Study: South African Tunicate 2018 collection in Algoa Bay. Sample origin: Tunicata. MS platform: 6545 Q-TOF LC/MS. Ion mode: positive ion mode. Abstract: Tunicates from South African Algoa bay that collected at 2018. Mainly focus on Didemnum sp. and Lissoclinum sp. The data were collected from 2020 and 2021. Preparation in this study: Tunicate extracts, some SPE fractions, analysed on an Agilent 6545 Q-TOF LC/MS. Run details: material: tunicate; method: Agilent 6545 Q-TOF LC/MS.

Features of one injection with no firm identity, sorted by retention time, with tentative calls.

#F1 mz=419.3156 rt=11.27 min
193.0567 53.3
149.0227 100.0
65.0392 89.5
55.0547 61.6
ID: Ion C26H43O4+, likely [M+H]+ of C26H42O4; structure open. Class: Benzene and substituted derivatives. (p = 0.73).
Assigned peaks: 55.0547 C4H7+; 65.0392 C5H5+; 149.0227 C8H5O3+
Possible structures for C26H42O4 [M+H]+ (probability): 26% Diisononyl phthalate, CC(C)CCCCCCOC(=O)c1ccccc1C(=O)OCCCCCCC(C)C; 5% Octyl decyl phthalate, CCCCCCCCCCOC(=O)c1ccccc1C(=O)OCCCCCCCC; 4% CCCCC(C)COC(=O)c1ccccc1C(=O)OCCC(C)CC(C)CCCC; 65% something else

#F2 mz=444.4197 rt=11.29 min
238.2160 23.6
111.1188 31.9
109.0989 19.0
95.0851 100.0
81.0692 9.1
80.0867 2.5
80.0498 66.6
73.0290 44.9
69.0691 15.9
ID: Tentative composition C30H54NO+. (p = 0.82).
Assigned peaks: 69.0691 C5H9+; 80.0498 C5H6N+; 81.0692 C6H9+; 95.0851 C7H11+; 238.2160 C15H28NO+
Possible structures for C30H53NO [M+H]+ (probability): 22% CCCC1CC2N(C)C(=O)CCC2(C)C2CCC3(C)C(C(C)CCCC(C)C)CCC3C12; 12% CC(C)CCCC(C)C1CCC2C3CC=C4CC(OCCCN)CCC4(C)C3CCC12C; 9% CC(C)CCCC(C)C1CCNC2(C)C3=CCC4C(C)(C)C(O)CCC4(C)C3CCC12C; 57% something else

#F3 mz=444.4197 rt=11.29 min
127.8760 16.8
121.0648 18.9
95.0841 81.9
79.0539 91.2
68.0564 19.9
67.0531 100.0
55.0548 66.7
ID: Tentative composition C30H54NO+.

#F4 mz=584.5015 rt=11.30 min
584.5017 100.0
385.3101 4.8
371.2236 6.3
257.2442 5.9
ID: Composition C36H67NNaO3+; not identified further. This ion alone may not settle the call.

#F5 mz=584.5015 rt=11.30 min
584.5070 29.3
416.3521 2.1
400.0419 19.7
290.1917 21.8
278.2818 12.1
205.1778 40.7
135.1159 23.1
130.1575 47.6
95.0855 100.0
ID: A weak lead: Cer 36:3;O2, C36H67NO3, [M+Na]+. This ion alone may not settle the call. (p = 0.51).
Assigned peaks: 95.0855 C7H11+; 135.1159 C10H15+; 278.2818 C17H37NNa+; 584.5070 precursor

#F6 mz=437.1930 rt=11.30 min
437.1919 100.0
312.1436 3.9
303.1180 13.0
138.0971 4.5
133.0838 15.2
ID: Tentative composition C24H30NaO6+. This scan alone may not settle the call.

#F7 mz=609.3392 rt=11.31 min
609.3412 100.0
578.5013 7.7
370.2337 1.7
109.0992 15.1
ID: Tentative composition C34H50NaO8+. This scan alone may not settle the call. (p = 0.82)

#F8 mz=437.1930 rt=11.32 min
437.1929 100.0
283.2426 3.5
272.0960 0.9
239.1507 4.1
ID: Tentative composition C24H30NaO6+. This scan alone may not settle the call.
